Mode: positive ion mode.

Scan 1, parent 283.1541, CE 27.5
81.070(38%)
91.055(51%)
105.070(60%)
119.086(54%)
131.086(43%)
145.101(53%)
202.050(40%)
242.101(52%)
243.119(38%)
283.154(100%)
By mass alone: 145.101 C11H13+, 119.086 C9H11+, 105.070 C8H9+.

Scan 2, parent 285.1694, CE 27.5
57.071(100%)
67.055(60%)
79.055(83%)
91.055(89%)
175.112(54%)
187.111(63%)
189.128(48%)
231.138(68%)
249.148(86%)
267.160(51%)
Losses from the precursor: H2O to 267.160, 2 H2O to 249.148, 3 H2O to 231.138. Likely formula C15H24O5 ([M+H]+, ion C15H25O5+). Confidence 0.79.

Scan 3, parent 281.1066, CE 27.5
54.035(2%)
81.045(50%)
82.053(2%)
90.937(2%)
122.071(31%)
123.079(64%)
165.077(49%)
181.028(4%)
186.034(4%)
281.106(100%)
Best ion formula, uncertain: C12H17N4O2S+. Confidence 0.81.

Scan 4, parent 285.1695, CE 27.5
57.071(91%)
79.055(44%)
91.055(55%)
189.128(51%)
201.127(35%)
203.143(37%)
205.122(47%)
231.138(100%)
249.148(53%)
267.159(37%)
Losses from the precursor: H2O to 267.159, 2 H2O to 249.148, 3 H2O to 231.138. Likely formula C15H24O5 ([M+H]+, ion C15H25O5+). Confidence 0.79.

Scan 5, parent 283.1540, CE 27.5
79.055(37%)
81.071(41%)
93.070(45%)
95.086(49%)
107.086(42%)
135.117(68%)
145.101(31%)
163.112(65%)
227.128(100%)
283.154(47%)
Likely formula C15H22O5 ([M+H]+, ion C15H23O5+). Confidence 0.81.

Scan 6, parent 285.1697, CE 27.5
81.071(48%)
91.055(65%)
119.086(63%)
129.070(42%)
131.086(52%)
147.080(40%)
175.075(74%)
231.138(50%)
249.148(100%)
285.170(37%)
Losses from the precursor: 2 H2O to 249.148, 3 H2O to 231.138. Likely formula C15H24O5 ([M+H]+, ion C15H25O5+). Confidence 0.84.

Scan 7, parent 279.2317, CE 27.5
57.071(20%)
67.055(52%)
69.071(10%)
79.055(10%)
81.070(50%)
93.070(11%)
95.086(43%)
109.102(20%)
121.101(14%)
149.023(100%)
The ion is C18H31O2+. Likely class: Fatty Acyls. Confidence 1.00.

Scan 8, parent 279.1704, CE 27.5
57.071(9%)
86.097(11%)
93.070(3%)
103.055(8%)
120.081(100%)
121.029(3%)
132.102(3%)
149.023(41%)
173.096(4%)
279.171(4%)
[M+H]+ of C15H22N2O3; a weak lead is H-Ile-Phe, CCC(C)C(N)C(=O)NC(Cc1ccccc1)C(=O)O or something close to it. Likely class: Carboxylic acids and derivatives. Confidence 0.61.
Chance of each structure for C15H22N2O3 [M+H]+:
- H-Leu-Phe-OH, CC(C)CC(N)C(=O)NC(Cc1ccccc1)C(=O)O: 0.12
- H-Phe-Leu-OH, CC(C)CC(NC(=O)C(N)Cc1ccccc1)C(=O)O: 0.06
- H-Ile-Phe, CCC(C)C(N)C(=O)NC(Cc1ccccc1)C(=O)O: 0.05
- Phenylalanylisoleucine, CCC(C)C(NC(=O)C(N)Cc1ccccc1)C(=O)O: 0.03
- something else: 0.74

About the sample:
Species named by the depositors: Ginkgo biloba
Acquired on: Q Exactive
Data set: Reference metabolome of Ginkgo biloba, several tissues, redundant spectra removed
